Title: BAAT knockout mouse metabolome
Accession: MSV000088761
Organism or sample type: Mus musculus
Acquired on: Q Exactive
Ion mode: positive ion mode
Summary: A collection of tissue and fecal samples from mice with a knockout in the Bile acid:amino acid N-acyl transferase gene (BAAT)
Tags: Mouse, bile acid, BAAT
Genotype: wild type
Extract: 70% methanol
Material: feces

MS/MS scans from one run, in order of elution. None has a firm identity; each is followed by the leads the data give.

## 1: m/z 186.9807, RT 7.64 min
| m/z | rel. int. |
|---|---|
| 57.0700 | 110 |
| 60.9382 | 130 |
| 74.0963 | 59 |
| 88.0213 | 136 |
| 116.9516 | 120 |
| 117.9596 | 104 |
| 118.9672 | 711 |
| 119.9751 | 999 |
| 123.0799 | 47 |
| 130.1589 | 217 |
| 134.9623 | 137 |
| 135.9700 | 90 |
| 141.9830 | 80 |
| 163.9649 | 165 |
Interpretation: Reads as inorganic or metal-containing ion. Confidence 0.80.

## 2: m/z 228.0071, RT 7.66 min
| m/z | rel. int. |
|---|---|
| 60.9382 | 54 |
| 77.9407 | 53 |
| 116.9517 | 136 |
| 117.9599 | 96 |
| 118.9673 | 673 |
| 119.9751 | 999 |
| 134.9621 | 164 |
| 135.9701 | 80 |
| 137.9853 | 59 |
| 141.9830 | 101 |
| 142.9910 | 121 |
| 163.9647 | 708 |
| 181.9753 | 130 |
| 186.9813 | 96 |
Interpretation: Reads as inorganic or metal-containing ion. Confidence 0.80.

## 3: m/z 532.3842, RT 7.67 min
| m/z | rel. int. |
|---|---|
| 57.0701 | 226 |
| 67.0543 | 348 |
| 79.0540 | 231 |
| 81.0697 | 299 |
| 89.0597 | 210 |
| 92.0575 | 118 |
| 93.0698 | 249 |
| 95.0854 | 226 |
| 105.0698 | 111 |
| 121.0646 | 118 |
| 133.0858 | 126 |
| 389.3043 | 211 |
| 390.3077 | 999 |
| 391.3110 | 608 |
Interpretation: Composition C28H54NO8+; not identified further. Class: Benzene and substituted derivatives. A better scan would help confirm this. Confidence 0.97.
Annotated peaks: 57.0701 C4H9+; 67.0543 C5H7+; 79.0540 C6H7+; 81.0697 C6H9+; 93.0698 C7H9+; 95.0854 C7H11+; 105.0698 C8H9+; 121.0646 C8H9O+; 389.3043 C25H41O3+

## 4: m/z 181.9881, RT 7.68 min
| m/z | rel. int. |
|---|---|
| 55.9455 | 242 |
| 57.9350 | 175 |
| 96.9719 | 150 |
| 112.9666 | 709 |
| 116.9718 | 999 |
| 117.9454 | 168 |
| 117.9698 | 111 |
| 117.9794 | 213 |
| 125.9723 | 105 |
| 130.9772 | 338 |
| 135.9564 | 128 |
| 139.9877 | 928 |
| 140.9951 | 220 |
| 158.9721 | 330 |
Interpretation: Reads as inorganic or metal-containing ion. Confidence 0.80.

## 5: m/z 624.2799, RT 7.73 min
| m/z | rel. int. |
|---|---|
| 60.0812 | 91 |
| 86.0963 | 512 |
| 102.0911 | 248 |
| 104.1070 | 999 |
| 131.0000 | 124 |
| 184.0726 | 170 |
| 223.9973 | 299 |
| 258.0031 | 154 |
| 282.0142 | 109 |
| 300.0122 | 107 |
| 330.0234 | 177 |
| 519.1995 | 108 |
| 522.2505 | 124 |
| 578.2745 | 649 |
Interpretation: Neutral losses: CH2O2 to 578.2745. Low-mass fragments fit 104.1070 C5H14NO+, 102.0911 C5H12NO+, 86.0963 C5H12N+, 60.0812 C3H10N+.

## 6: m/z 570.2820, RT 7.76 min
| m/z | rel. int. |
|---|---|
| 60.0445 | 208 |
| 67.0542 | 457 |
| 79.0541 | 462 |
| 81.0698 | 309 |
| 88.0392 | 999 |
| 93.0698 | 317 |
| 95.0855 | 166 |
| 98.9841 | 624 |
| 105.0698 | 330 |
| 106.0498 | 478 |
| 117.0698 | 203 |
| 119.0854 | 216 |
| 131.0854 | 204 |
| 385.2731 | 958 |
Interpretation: A weak lead: LPS 22:6, C28H44NO9P, [M+H]+. Confidence 0.58.
Annotated peaks: 60.0445 C2H6NO+; 67.0542 C5H7+; 79.0541 C6H7+; 81.0698 C6H9+; 88.0392 C3H6NO2+; 93.0698 C7H9+; 95.0855 C7H11+; 98.9841 H4O4P+; 105.0698 C8H9+; 106.0498 C3H8NO3+; 117.0698 C9H9+; 119.0854 C9H11+; 131.0854 C10H11+; 385.2731 C25H37O3+

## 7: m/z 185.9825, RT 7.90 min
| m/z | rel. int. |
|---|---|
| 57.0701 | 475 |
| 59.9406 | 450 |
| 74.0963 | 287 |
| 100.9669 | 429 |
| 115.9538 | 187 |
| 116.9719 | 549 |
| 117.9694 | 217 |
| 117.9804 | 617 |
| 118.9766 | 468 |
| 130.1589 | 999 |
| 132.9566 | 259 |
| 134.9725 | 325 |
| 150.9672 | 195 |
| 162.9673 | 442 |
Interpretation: Reads as inorganic or metal-containing ion. Confidence 0.80.

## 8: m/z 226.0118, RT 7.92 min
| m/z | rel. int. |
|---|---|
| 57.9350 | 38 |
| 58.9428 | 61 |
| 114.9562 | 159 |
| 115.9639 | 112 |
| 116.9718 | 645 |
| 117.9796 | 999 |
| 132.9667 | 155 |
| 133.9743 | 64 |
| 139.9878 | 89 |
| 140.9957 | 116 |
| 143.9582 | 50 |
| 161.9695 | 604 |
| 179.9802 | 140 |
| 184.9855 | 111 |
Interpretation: Reads as inorganic or metal-containing ion. Confidence 0.80.
